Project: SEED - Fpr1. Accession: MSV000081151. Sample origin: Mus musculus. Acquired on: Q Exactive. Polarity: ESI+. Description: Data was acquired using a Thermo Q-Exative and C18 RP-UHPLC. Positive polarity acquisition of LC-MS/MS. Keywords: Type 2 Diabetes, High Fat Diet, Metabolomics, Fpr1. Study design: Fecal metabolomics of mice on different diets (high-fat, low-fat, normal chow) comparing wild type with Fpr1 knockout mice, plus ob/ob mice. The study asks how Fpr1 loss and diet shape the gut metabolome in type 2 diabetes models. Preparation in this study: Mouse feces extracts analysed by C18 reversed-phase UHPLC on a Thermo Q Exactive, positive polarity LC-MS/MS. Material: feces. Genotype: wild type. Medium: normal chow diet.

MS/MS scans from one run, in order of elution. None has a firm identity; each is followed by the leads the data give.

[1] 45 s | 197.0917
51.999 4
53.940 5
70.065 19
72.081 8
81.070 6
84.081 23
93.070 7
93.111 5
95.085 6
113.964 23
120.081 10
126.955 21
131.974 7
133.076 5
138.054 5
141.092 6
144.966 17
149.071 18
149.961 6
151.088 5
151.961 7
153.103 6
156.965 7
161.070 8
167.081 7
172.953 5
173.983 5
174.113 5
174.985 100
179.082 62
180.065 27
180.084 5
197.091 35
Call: Composition C9H13N2O3+; not identified further.

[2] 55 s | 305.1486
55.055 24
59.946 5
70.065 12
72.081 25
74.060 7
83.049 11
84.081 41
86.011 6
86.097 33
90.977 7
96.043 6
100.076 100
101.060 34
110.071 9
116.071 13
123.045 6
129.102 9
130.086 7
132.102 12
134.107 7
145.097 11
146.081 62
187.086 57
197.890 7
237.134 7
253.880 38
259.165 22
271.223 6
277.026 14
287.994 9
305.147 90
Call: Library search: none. Candidate ion formulas, none certain: C16H21N2O4+ (79% of fragment height). Small ions: 146.081 C6H12NO3+, 145.097 C6H13N2O2+, 129.102 C6H13N2O+, 116.071 C5H10NO2+, 110.071 C5H8N3+, 101.060 C5H9O2+, 100.076 C5H10NO+, 86.097 C5H12N+, 84.081 C5H10N+, 83.049 C5H7O+, 74.060 C3H8NO+, 72.081 C4H10N+, 70.065 C4H8N+, 55.055 C4H7+. Possible markers: 86.097 (leucine or isoleucine immonium), 84.081 (lysine or pipecolate immonium).

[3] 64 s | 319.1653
55.055 26 C4H7+
59.050 4 C3H7O+
70.066 10 C4H8N+
83.049 7 C5H7O+
84.081 22 C5H10N+
86.097 21 C5H12N+
101.034 6 C3H5N2O2+
101.060 31 C5H9O2+
201.102 51 C12H13N2O+
219.113 10 C12H15N2O2+
319.165 100 precursor
Call: Best ion formula, uncertain: C17H23N2O4+. This scan alone may not settle the call. (p = 0.72)

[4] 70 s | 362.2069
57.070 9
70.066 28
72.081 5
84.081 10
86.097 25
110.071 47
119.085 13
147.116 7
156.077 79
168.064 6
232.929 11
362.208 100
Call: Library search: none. Candidate ion formulas, none certain: C19H28N3O4+ (88% of fragment height). Top candidate: [M+H]+ of C19H27N3O4. If C19H28N3O4+: fragment formulas: 156.077 C6H10N3O2+, 147.116 C11H15+, 119.085 C9H11+, 110.071 C5H8N3+, 86.097 C5H12N+, 84.081 C5H10N+, 72.081 C4H10N+, 70.066 C4H8N+, 57.070 C4H9+.

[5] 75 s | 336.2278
70.065 5 C4H8N+
84.081 19 C5H10N+
86.096 7 C5H12N+
107.049 9 C7H7O+
114.091 5 C6H12NO+
116.922 3
133.035 4
149.059 6 C9H9O2+
206.118 100 C12H16NO2+
207.121 8
276.134 15
336.227 72 precursor
Call: Best ion formula, uncertain: C18H30N3O3+. (p = 0.57).
Ranked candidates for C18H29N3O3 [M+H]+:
  CC(=O)NCCCCNCCCNC(=O)CCc1ccc(O)cc1 (in silico): 17%
  other: 83%

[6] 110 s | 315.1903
70.065 16 C4H8N+
71.951 3
72.081 6 C4H10N+
86.097 7 C5H12N+
96.045 4 C5H6NO+
105.034 5 C7H5O+
114.091 4 C6H12NO+
116.070 22 C5H10NO2+
149.060 67 C9H9O2+
150.063 5
172.071 4
219.149 7 C13H19N2O+
232.929 8
237.160 5 C13H21N2O2+
261.160 5 C15H21N2O2+
290.710 4
297.181 5 C15H25N2O4+
315.192 100 precursor
Call: Best ion formula, uncertain: C15H27N2O5+. (p = 0.62)

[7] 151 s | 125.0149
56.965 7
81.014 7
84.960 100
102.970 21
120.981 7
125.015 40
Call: Reads as inorganic or metal-containing ion. (p = 0.65)

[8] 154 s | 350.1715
53.029 6
61.907 8
64.922 7
69.071 8 C5H9+
70.065 73 C4H8N+
72.081 35 C4H10N+
84.081 57 C5H10N+
86.096 80 C5H12N+
95.049 9 C6H7O+
108.854 8
110.071 18 C5H8N3+
112.111 9 C7H14N+
114.067 13 C4H8N3O+
116.070 48 C5H10NO2+
120.080 31 C8H10N+
121.065 9 C8H9O+
149.060 15 C9H9O2+
166.086 13 C9H12NO2+
194.082 13 C10H12NO3+
206.116 9
249.123 59 C13H17N2O3+
250.126 12
290.149 47 C15H20N3O3+
344.419 11
350.173 100 precursor
Call: Best ion formula, uncertain: C17H24N3O5+. This scan alone may not settle the call. (p = 0.57)

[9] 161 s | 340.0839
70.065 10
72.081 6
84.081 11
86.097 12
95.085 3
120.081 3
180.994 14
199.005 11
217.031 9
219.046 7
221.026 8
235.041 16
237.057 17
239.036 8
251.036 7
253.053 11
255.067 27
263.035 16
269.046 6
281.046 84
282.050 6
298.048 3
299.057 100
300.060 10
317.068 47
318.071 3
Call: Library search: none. Formula: undetermined. Small ions: 86.097 C5H12N+, 84.081 C5H10N+, 72.081 C4H10N+, 70.065 C4H8N+.

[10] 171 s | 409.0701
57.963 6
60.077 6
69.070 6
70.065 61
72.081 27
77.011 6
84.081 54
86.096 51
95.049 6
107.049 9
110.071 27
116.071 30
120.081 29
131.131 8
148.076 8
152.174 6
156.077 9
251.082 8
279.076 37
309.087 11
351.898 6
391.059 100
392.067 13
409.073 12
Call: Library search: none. Candidate ion formulas, none certain: C17H17N2O8S+ (86% of fragment height). Losses from the precursor: H2O to 391.059. Small ions: 156.077 C6H10N3O2+, 120.081 C8H10N+, 116.071 C5H10NO2+, 110.071 C5H8N3+, 107.049 C7H7O+, 95.049 C6H7O+, 86.096 C5H12N+, 84.081 C5H10N+, 72.081 C4H10N+, 70.065 C4H8N+, 69.070 C5H9+. Possible markers: 120.081 (phenylalanine immonium), 110.071 (histidine immonium), 86.096 (leucine or isoleucine immonium).

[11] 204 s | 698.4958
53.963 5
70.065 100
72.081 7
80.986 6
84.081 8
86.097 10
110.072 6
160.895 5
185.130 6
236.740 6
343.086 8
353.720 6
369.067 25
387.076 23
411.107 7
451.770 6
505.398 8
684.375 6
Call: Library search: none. Formula: undetermined. Small ions: 86.097 C5H12N+, 84.081 C5H10N+, 72.081 C4H10N+, 70.065 C4H8N+. Possible markers: 70.065 (proline immonium).

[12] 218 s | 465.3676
70.065 4
110.071 17
120.081 4
156.077 17
394.308 4 C27H40NO+
412.322 12 C27H42NO2+
420.284 12
429.350 4
430.331 10 C27H44NO3+
448.341 100 C27H46NO4+
449.345 12
450.332 3
465.368 76 precursor
Call: C27H49N2O4+; most likely C27H48N2O4 as [M+H]+. No structure assigned. (p = 0.74).
Ranked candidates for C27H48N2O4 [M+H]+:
  CC(CCC(=O)NCCCN)C1CCC2C3C(O)C(O)C4CC(O)CCC4(C)C3CCC12C (in silico): 15%
  CC(CCC(=O)NCCCN)C1C(O)CC2C3C(O)CC4CC(O)CCC4(C)C3CCC21C (in silico): 4%
  other: 81%

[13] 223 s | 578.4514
65.055 1
70.065 2 C4H8N+
72.045 2 C3H6NO+
72.081 10 C4H10N+
86.097 1
89.060 6
100.076 43 C5H10NO+
112.112 2 C7H14N+
114.091 2 C6H12NO+
126.092 1
171.149 6 C9H19N2O+
188.177 2
448.341 22 C27H46NO4+
542.428 5
560.436 2
561.433 2
578.452 100 precursor
Call: [M+H]+ of C33H59N3O5; a weak lead is CC(=O)NCCCCNCCCNC(=O)CCC(C)C1CCC2C3C(O)C(O)C4CC(O)CCC4(C)C3CCC12C or something close to it. (p = 0.51).
Ranked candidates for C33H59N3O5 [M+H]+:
  CC(=O)NCCCCNCCCNC(=O)CCC(C)C1CCC2C3C(O)C(O)C4CC(O)CCC4(C)C3CCC12C: 31%
  CC(=O)NCCCNCCCCNC(=O)CCC(C)C1CCC2C3C(O)CC4CC(O)CCC4(C)C3CC(O)C12C (in silico): 4%
  CC(=O)NCCCNCCCCNC(=O)CCC(C)C1CCC2C3C(O)C(O)C4CC(O)CCC4(C)C3CCC12C (in silico): 3%
  other: 62%

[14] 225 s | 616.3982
70.065 9 C4H8N+
72.081 9 C4H10N+
84.081 8 C5H10N+
85.107 5
86.096 10 C5H12N+
117.142 5
140.067 7
142.887 6
314.661 6
454.512 5
500.420 10
518.432 94 C31H56N3O3+
519.432 29
536.442 100 C31H58N3O4+
537.446 12
Call: C31H58N3O7S+; most likely C31H57N3O7S as [M+H]+. No structure assigned. Class: Steroids and steroid derivatives. (p = 0.84).
Ranked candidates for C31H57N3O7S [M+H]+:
  CC(CCC(=O)NCCCCNCCCN)C1CCC2C3C(O)CC4CC(OS(=O)(=O)O)CCC4(C)C3CC(O)C12C (in silico): 7%
  CC(CCC(=O)NCCCNCCCCN)C1CCC2C3C(O)CC4CC(OS(=O)(=O)O)CCC4(C)C3CC(O)C12C (in silico): 7%
  other: 86%

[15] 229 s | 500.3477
95.060 35 C5H7N2+
112.087 51 C5H10N3+
126.022 16
128.017 6
128.026 2
140.068 4
159.117 3 C12H15+
161.133 2
464.326 4 C29H42N3O2+
482.337 14 C29H44N3O3+
500.348 100 precursor
Call: C29H46N3O4+; most likely C29H45N3O4 as [M+H]+. No structure assigned. (p = 0.77).
Ranked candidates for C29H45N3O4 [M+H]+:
  CC(CCC(=O)NCCc1cnc[nH]1)C1CCC2C3C(=O)C(O)C4CC(O)CCC4(C)C3CCC12C (in silico): 13%
  other: 87%
